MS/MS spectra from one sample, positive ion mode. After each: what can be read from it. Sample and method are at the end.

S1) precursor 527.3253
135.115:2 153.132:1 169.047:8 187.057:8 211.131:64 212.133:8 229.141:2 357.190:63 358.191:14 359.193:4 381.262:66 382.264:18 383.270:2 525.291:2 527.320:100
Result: Likely Rha-C10-C10, CCCCCCCC(CC(=O)O)OC(=O)CC(CCCCCCC)OC1OC(C)C(O)C(O)C1O or a close isomer (C26H48O9, [M+Na]+). Likely class: Fatty Acyls. Estimated probability 0.81. Eluted at 37.2 min.
Chance of each structure for C26H48O9 [M+Na]+: Rha-C10-C10, CCCCCCCC(CC(=O)O)OC(=O)CC(CCCCCCC)OC1OC(C)C(O)C(O)C1O 81%; other 19%
Fragment ions: 169.047 C6H10NaO4+; 187.057 C6H12NaO5+; 211.131 C10H20NaO3+; 381.262 C20H38NaO5+; 527.320 precursor

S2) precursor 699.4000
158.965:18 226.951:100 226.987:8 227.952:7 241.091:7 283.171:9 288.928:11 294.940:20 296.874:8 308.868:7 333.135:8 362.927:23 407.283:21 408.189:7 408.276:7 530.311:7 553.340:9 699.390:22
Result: Ion C34H60NaO13+, likely [M+Na]+ of C34H60O13; structure open. Some main peaks are unassigned, so the spectrum may be mixed. Eluted at 35.5 min.

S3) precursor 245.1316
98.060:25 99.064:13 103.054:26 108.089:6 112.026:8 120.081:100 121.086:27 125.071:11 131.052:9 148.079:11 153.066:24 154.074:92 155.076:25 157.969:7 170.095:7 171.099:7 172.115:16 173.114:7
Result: Likely cyclo(L-Phe-D-Pro), O=C1NC(Cc2ccccc2)C(=O)N2CCCC12 or a close isomer (C14H16N2O2, [M+H]+). Likely class: Carboxylic acids and derivatives. Estimated probability 0.81. Eluted at 19.9 min.
Chance of each structure for C14H16N2O2 [M+H]+: cyclo(L-Phe-D-Pro), O=C1NC(Cc2ccccc2)C(=O)N2CCCC12 81%; other 19%
Fragment ions: 98.060 C5H8NO+; 103.054 C8H7+; 120.081 C8H10N+; 125.071 C6H9N2O+; 153.066 C7H9N2O2+ (loss of C7H8); 170.095 C12H12N+ (loss of C2H5NO2)

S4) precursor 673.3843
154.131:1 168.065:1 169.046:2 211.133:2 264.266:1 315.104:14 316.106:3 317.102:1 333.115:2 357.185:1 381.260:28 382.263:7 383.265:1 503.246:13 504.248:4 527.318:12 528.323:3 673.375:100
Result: [M+Na]+ of C32H58O13; a weak lead is Rha-Rha-C10-C10, CCCCCCCC(CC(=O)O)OC(=O)CC(CCCCCCC)OC1OC(C)C(O)C(O)C1OC1OC(C)C(O)C(O)C1O or something close to it. Likely class: Fatty Acyls. Estimated probability 0.67. Eluted at 34.1 min.
Chance of each structure for C32H58O13 [M+Na]+: Rha-Rha-C10-C10, CCCCCCCC(CC(=O)O)OC(=O)CC(CCCCCCC)OC1OC(C)C(O)C(O)C1OC1OC(C)C(O)C(O)C1O 67%; CCCCCCCC(CC(=O)O)OC(=O)CC(CCCCCCC)OC1OC(C)C(O)C(OC2OC(C)C(O)C(O)C2O)C1O 6%; CCCCCCCC(CC(=O)O)OC(=O)CC(CCCCCCC)OC1(OC2OC(C)C(O)C(O)C2O)COC(C)C(O)C1O 5%; CCCCCC(C)C(CC(=O)O)OC(=O)CC(OC1OC(C)C(O)C(O)C1OC1OC(C)C(O)C(O)C1O)C(C)CCCCC 4%; other 18%
Fragment ions: 527.318 C26H48NaO9+; 673.375 precursor

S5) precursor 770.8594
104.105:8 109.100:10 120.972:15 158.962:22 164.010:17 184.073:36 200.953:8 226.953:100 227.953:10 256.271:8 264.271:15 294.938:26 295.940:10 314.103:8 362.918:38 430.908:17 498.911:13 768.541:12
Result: Reads as salt cluster ion (C11H7O18F6Na10+). A better scan would help confirm this. Estimated probability 0.88. Eluted at 35.2 min.

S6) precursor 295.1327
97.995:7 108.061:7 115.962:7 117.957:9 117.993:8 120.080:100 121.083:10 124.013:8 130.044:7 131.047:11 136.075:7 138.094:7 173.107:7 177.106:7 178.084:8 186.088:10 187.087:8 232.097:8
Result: Ion C14H19N2O5+, likely [M+H]+ of C14H18N2O5; structure open. Likely class: Carboxylic acids and derivatives. Estimated probability 0.84. Eluted at 16.6 min.
Chance of each structure for C14H18N2O5 [M+H]+: Glutamylphenylalanine, NC(CCC(=O)NC(Cc1ccccc1)C(=O)O)C(=O)O 28%; other 72%
Fragment ions: 120.080 C8H10N+; 136.075 C8H10NO+; 173.107 C11H13N2+; 187.087 C11H11N2O+; 232.097 C13H14NO3+ (loss of CH5NO2)

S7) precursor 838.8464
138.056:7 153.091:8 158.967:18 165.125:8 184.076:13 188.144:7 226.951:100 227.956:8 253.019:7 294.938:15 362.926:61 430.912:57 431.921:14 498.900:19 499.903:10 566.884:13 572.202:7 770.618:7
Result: Reads as salt cluster ion (C12H8O20F6Na11+). Estimated probability 0.89. Eluted at 36.8 min.

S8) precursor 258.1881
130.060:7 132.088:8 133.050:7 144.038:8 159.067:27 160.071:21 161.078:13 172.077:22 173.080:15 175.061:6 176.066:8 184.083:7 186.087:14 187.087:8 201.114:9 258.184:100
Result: Ion formula probably C17H24NO+. Eluted at 28.1 min.

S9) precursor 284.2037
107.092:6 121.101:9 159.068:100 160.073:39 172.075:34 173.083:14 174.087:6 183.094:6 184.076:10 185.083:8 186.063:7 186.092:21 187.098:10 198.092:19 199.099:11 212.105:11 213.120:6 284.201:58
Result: Ion C19H26NO+, likely [M+H]+ of C19H25NO; structure open. Likely class: Quinolines and derivatives. Estimated probability 0.87. Eluted at 29.8 min.
Chance of each structure for C19H25NO [M+H]+: CCCCCCCC=CCc1cc(=O)c2ccccc2[nH]1 (in silico) 10%; other 90%
Fragment ions: 121.101 C9H13+; 172.075 C11H10NO+; 184.076 C12H10NO+; 186.092 C12H12NO+ (loss of C7H14); 198.092 C13H12NO+ (loss of C6H14); 212.105 C14H14NO+ (loss of C5H12); 284.201 precursor

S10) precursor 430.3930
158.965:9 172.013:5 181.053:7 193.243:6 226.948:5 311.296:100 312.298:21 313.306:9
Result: [M]+ of C25H52NO4; a weak lead is bis(2-hydroxyethyl)-methyl-(2-octadecanoyloxyethyl)azanium, CCCCCCCCCCCCCCCCCC(=O)OCC[N+](C)(CCO)CCO or something close to it. Estimated probability 0.60. Eluted at 29.3 min.
Chance of each structure: bis(2-hydroxyethyl)-methyl-(2-octadecanoyloxyethyl)azanium, CCCCCCCCCCCCCCCCCC(=O)OCC[N+](C)(CCO)CCO as [M]+ 60%; 2-(2-prop-2-enoxyethoxy)ethyl octadecanoate, C=CCOCCOCCOC(=O)CCCCCCCCCCCCCCCCC as [M+NH4]+ 4%; 2-[2-[2-(methylamino)ethoxy]ethoxy]ethyl octadecanoate, CCCCCCCCCCCCCCCCCC(=O)OCCOCCOCCNC as [M+H]+ 3%; other 33%
Fragment ions: 311.296 C20H39O2+

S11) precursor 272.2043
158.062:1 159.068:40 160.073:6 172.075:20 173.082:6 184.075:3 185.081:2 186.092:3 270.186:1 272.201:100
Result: [M+H]+ of C18H25NO; best candidate, uncertain: 2-Nonylquinolin-4(1h)-One, CCCCCCCCCc1cc(=O)c2ccccc2[nH]1. Likely class: Quinolines and derivatives. Estimated probability 0.65. Eluted at 29.9 min.
Chance of each structure for C18H25NO [M+H]+: 2-Nonylquinolin-4(1h)-One, CCCCCCCCCc1cc(=O)c2ccccc2[nH]1 65%; 3-methyl-2-octyl-1H-quinolin-4-one, CCCCCCCCc1[nH]c2ccccc2c(=O)c1C 4%; other 31%
Fragment ions: 172.075 C11H10NO+; 186.092 C12H12NO+ (loss of C6H14); 272.201 precursor

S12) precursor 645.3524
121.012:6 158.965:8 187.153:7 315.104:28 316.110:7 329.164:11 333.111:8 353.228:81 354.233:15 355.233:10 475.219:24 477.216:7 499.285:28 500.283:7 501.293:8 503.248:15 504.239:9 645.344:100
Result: Ion C30H54NaO13+, likely [M+Na]+ of C30H54O13; structure open. Estimated probability 0.75. Eluted at 30.4 min.
Chance of each structure for C30H54O13 [M+Na]+: CCCCCCCC(CC(=O)O)OC(=O)CC(CCCCC)OC1OC(C)C(O)C(O)C1OC1OC(C)C(O)C(O)C1O 39%; CCCCCCCC(CC(=O)OC(CCCCC)CC(=O)O)OC1OC(C)C(O)C(O)C1OC1OC(C)C(O)C(O)C1O 5%; other 56%
Fragment ions: 499.285 C24H44NaO9+; 501.293 C22H45O12+; 645.344 precursor

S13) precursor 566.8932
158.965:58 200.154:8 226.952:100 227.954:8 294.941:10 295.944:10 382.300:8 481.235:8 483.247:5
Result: Reads as inorganic or metal-containing ion. Estimated probability 0.80. Eluted at 36.2 min.

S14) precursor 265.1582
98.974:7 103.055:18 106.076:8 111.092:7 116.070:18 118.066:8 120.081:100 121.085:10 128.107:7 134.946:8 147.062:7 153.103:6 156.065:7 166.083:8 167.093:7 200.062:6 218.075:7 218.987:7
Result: Ion C14H21N2O3+, likely [M+H]+ of C14H20N2O3; structure open. Likely class: Carboxylic acids and derivatives. Estimated probability 0.80. Eluted at 16.1 min.
Fragment ions: 103.055 C8H7+; 111.092 C6H11N2+; 116.070 C5H10NO2+; 118.066 C8H8N+; 120.081 C8H10N+; 128.107 C7H14NO+; 153.103 C8H13N2O+; 156.065 C7H10NO3+

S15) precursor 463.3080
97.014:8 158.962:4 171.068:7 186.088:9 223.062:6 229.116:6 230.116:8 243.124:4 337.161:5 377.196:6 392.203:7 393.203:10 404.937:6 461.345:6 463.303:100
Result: Ion formula probably C27H43O6+. A better scan would help confirm this. Eluted at 37.7 min.

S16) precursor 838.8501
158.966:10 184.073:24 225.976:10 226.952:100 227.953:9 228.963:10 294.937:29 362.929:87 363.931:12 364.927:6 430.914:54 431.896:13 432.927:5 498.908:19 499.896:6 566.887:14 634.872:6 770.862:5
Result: Reads as salt cluster ion (C12H8O20F6Na11+). Estimated probability 0.89. Eluted at 37.7 min.

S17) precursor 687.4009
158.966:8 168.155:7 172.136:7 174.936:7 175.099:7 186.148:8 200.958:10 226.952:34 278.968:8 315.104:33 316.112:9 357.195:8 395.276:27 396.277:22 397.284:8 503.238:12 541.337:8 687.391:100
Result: Ion formula probably C33H60NaO13+. A better scan would help confirm this. Eluted at 36.1 min.

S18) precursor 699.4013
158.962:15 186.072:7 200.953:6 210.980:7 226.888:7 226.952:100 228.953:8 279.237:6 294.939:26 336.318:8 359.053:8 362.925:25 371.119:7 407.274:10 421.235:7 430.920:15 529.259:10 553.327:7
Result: Ion C34H60NaO13+, likely [M+Na]+ of C34H60O13; structure open. Some main peaks are unassigned, so the spectrum may be mixed. Eluted at 36.9 min.

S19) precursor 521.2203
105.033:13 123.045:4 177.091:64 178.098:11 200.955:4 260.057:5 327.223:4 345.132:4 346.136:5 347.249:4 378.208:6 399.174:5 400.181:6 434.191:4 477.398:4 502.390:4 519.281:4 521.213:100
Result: Ion formula probably C28H34NaO8+. A better scan would help confirm this. Estimated probability 0.70. Eluted at 38.0 min.
Fragment ions: 105.033 C7H5O+; 123.045 C7H7O2+; 177.091 C11H13O2+; 521.213 precursor

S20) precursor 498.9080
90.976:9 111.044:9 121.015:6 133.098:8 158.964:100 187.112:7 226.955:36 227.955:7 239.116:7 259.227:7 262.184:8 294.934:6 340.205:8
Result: Reads as inorganic or metal-containing ion. Estimated probability 0.80. Eluted at 36.8 min.

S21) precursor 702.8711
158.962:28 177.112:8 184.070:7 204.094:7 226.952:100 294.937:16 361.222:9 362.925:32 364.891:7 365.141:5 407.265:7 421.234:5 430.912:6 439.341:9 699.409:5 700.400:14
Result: Reads as salt cluster ion (C10O10F15Na6+). Estimated probability 0.64. Eluted at 35.5 min.

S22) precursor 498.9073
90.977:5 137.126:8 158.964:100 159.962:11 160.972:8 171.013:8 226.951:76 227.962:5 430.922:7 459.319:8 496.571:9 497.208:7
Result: Reads as inorganic or metal-containing ion. Estimated probability 0.80. Eluted at 37.8 min.

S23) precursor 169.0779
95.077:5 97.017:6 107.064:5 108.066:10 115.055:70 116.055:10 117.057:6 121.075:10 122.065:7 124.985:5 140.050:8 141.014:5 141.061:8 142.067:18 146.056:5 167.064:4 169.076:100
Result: [M+H]+ of C11H8N2; a weak lead is Norharman, c1ccc2c(c1)[nH]c1cnccc12 or something close to it. Likely class: Indoles and derivatives. A better scan would help confirm this. Estimated probability 0.62. Eluted at 16.6 min.
Chance of each structure for C11H8N2 [M+H]+: Norharman, c1ccc2c(c1)[nH]c1cnccc12 21%; Carboline, c1ccc2c(c1)[nH]c1ncccc12 11%; other 68%
Fragment ions: 115.055 C9H7+ (loss of C2H2N2); 140.050 C10H6N+ (loss of CH3N); 142.067 C10H8N+ (loss of HCN); 169.076 precursor

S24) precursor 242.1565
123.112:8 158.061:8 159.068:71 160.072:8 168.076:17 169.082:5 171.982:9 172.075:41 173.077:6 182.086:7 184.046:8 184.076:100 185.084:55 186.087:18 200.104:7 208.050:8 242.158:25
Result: Ranked ion formulas (unconfirmed): C16H20NO+ (score 0.83, explains 52%). If right, neutral C16H19NO, [M+H]+. Assuming C16H20NO+: main product ions: 184.076 C12H10NO+, 172.075 C11H10NO+, 158.061 C10H8NO+. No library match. Eluted at 26.2 min.

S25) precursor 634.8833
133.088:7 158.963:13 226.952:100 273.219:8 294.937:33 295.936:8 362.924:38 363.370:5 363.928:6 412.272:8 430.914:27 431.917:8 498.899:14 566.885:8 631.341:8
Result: Reads as inorganic or metal-containing ion. Estimated probability 0.80. Eluted at 36.1 min.

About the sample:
Sample origin: Pseudomonas aeruginosa
Instrument: maXis
Preparation in this study: Bacterial cultures extracted and analysed by LC-MS/MS on a Bruker maXis qTOF.
Study design: Pseudomonas aeruginosa PAO1 and a phzF2 transposon mutant were profiled by LC-MS/MS to see how the insertion changes specialized metabolite production. Mutant cultures were also supplemented with individual compounds (e.g. phenazines, quorum sensing signals) to test rescue, and the design relates to interkingdom interactions.
Sample: strain: PAO1 phzF2 transposon mutant; genotype: phzF2 transposon insertion mutant; treatment: phenazine-1-carboxylic acid
Dataset: Paeruginosa PAO1 - PhzF2 metabolomics
